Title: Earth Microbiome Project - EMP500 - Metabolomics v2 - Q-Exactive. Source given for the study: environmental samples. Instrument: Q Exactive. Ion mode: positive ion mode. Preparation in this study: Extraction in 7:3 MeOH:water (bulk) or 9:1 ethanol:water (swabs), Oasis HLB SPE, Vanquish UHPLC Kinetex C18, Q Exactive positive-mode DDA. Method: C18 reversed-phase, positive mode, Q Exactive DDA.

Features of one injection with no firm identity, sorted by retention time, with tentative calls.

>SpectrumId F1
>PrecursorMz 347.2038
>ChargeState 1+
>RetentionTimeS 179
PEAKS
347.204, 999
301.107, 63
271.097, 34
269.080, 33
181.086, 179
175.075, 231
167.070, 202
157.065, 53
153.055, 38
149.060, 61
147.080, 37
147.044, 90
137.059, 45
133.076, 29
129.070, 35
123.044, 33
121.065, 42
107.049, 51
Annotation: Low-mass fragments fit 133.076 C8H9N2+, 129.070 C10H9+, 123.044 C7H7O2+, 121.065 C8H9O+, 107.049 C7H7O+. Ranked ion formulas (unconfirmed): C13H27N6O5+ (76% of fragment height). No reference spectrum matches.

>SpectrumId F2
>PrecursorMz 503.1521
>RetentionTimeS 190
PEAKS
503.151, 999 precursor
414.962, 28
297.799, 23
255.065, 56 C15H11O4+
191.853, 23
190.059, 41
177.112, 44 C8H17O4+
175.037, 23
133.086, 360 C6H13O3+
89.978, 27
89.060, 623 C4H9O2+
87.044, 52 C4H7O2+
72.090, 20
53.942, 20
51.902, 20
Annotation: Ion formula probably C23H28NaO11+. Another ion of the same compound would help confirm this. Estimated probability 0.64.

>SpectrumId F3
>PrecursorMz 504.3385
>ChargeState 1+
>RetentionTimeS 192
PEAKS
371.228, 90 C16H35O9+
213.898, 47
177.111, 76 C8H17O4+
175.098, 44
174.048, 45
153.065, 44
134.089, 55
133.086, 505 C6H13O3+
102.091, 47
89.060, 999 C4H9O2+
87.044, 71 C4H7O2+
86.096, 68
80.072, 43
60.056, 109
59.050, 110 C3H7O+
52.926, 44
Annotation: Tentatively CCOCCOCCOCCOCCOCCOCCOCCOCCOCCOCCO (C22H46O11, [M+NH4]+). Class: Organooxygen compounds. Estimated probability 0.60.
Structure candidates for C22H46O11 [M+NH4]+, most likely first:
  CCOCCOCCOCCOCCOCCOCCOCCOCCOCCOCCO: 0.60
  OCCOCCOCCOCCOCCCCOCCOCCOCCOCCOCCO: 0.03
  none of these: 0.37

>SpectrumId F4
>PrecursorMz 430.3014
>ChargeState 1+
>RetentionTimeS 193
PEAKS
413.272, 42
355.232, 42 C16H35O8+ (C3H9NO lost)
297.190, 61 C13H29O7+
239.149, 289 C10H23O6+
216.123, 128 C10H18NO4+
177.111, 73 C8H17O4+
175.133, 53 C9H19O3+
159.065, 33
154.122, 28
151.097, 26
133.086, 477 C6H13O3+
123.117, 36
117.091, 284 C6H13O2+
89.060, 548 C4H9O2+
87.044, 29
60.056, 47
59.050, 999 C3H7O+
57.034, 48 C3H5O+
Annotation: C19H44NO9+; most likely C19H40O9 as [M+NH4]+. No structure assigned. Class: Organooxygen compounds. Estimated probability 0.89.
Structure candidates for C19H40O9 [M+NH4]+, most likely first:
  CC(CO)OCC(C)OCC(C)OCCOCCOCCOCCOCCO (in silico): 0.15
  none of these: 0.85

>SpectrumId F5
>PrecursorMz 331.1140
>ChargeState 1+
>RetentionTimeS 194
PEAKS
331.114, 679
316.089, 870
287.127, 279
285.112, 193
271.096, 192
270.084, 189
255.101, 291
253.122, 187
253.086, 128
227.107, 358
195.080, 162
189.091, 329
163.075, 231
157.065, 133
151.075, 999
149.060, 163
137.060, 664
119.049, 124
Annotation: Probably not a sample metabolite as such: calcium adduct ion, CaC18H24OCl+. Estimated probability 0.52.

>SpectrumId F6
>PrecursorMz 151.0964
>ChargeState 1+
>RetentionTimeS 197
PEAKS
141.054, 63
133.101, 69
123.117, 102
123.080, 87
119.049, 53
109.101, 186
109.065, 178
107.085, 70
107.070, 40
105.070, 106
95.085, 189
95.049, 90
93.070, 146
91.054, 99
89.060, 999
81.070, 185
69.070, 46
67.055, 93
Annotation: Tentatively Triethylene glycol, OCCOCCOCCO or a related isomer (C6H14O4, [M+H]+).

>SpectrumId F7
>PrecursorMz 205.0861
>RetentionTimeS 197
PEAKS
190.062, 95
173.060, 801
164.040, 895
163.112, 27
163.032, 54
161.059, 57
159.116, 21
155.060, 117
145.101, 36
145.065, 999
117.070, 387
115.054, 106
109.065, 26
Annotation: Mass differences fit CH4O to 173.060, C2H4O2 to 145.065. Low-mass fragments fit 117.070 C9H9+, 115.054 C9H7+. No confident formula. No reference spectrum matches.

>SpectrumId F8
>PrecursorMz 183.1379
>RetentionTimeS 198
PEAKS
183.138, 416 precursor
165.091, 267
155.070, 266
140.047, 257
137.096, 248 C9H13O+ (C2H6O lost)
125.060, 382 C7H9O2+ (C4H10 lost)
123.080, 398 C8H11O+ (C3H8O lost)
123.044, 999
105.070, 174 C8H9+ (C3H10O2 lost)
99.080, 791 C6H11O+ (C5H8O lost)
99.044, 343 C5H7O2+ (C6H12 lost)
97.065, 939 C6H9O+ (C5H10O lost)
95.085, 288 C7H11+ (C4H8O2 lost)
95.049, 858 C6H7O+ (C5H12O lost)
93.070, 336 C7H9+ (C4H10O2 lost)
81.070, 293 C6H9+
73.065, 390 C4H9O+
71.049, 640 C4H7O+
Annotation: The ion is C11H19O2+. Estimated probability 1.00.

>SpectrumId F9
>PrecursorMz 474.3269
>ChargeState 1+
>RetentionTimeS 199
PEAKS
457.298, 26
399.258, 24
341.217, 68 C15H33O8+
283.175, 275 C12H27O7+
239.148, 31
216.123, 25
195.122, 29
177.112, 149 C8H17O4+
175.133, 56 C9H19O3+
133.086, 502 C6H13O3+
117.091, 267 C6H13O2+
107.070, 27
103.075, 22
89.060, 869 C4H9O2+
87.044, 33
60.056, 25
59.050, 999 C3H7O+
57.034, 49 C3H5O+
Annotation: C21H48NO10+; most likely C21H44O10 as [M+NH4]+. No structure assigned. Class: Organooxygen compounds. Estimated probability 0.89.
Structure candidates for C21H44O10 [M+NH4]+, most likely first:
  CC(CO)OCC(C)OCC(C)OCCOCCOCCOCCOCCOCCO (in silico): 0.16
  CC(O)COC(C)COC(C)COCCOCCOCCOCCOCCOCCO (in silico): 0.04
  none of these: 0.80

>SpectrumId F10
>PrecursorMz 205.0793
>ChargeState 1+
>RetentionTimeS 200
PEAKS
205.079, 585 precursor
190.062, 22
187.111, 30
173.060, 148
164.040, 999 C8H8N2S+•
163.111, 35
163.032, 74 C8H7N2S+ (C3H6 lost)
159.117, 27
147.080, 26
145.101, 43 C11H13+ (N2S lost)
145.065, 181
117.070, 79 C9H9+ (C2H4N2S lost)
115.054, 23
109.065, 28
Annotation: C11H13N2S+; most likely C11H12N2S as [M+H]+. No structure assigned. Estimated probability 0.72.
Structure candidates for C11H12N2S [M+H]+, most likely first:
  1-methyl-2-prop-2-enylsulfanylbenzimidazole, C=CCSc1nc2ccccc2n1C: 0.20
  none of these: 0.80

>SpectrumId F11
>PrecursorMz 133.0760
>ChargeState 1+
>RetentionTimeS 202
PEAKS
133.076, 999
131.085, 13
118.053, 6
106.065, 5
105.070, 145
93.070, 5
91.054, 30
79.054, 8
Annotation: C8H9N2+; most likely C8H8N2 as [M+H]+. No structure assigned.

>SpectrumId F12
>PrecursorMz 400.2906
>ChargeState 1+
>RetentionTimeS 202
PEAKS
383.263, 56 C18H39O8+ (NH3 lost)
267.181, 22
209.138, 72 C9H21O5+
191.127, 22
181.050, 31
175.133, 100 C9H19O3+
151.097, 85 C6H15O4+
133.086, 101 C6H13O3+
117.091, 340 C6H13O2+
115.075, 25
89.060, 117 C4H9O2+
60.056, 47
59.050, 999 C3H7O+
57.034, 67 C3H5O+
Annotation: C18H42NO8+; most likely C18H38O8 as [M+NH4]+. No structure assigned. Estimated probability 0.89.
Structure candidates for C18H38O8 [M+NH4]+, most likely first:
  CC(CO)OCC(C)OCC(C)OCC(C)OCCOCCOCCO (in silico): 0.17
  none of these: 0.83

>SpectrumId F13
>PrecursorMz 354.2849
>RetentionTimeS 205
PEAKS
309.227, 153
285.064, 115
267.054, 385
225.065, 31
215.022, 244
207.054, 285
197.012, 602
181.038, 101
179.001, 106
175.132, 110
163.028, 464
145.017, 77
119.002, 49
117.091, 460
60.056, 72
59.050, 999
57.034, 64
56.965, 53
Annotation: The ion is C17H40NO6+. This scan alone may not settle the call.

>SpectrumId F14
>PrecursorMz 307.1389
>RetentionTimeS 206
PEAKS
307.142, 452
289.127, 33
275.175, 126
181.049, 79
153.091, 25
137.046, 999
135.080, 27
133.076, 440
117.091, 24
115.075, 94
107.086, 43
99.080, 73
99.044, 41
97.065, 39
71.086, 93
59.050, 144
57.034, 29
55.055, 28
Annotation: Low-mass fragments fit 137.046 C5H5N4O+, 133.076 C8H9N2+, 115.075 C6H11O2+, 99.080 C6H11O+, 71.086 C5H11+, 59.050 C3H7O+. No confident formula. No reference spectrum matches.

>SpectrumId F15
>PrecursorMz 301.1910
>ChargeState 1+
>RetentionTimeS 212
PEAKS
301.191, 461 precursor
241.086, 42
181.064, 36
151.112, 31
133.100, 42 C10H13+
133.076, 999 C8H9N2+
132.029, 29
123.117, 39
107.085, 95 C8H11+
105.070, 21
81.070, 94 C6H9+
79.054, 42 C6H7+
67.055, 40
Annotation: Ion formula probably C18H25N2O2+. Estimated probability 0.78.
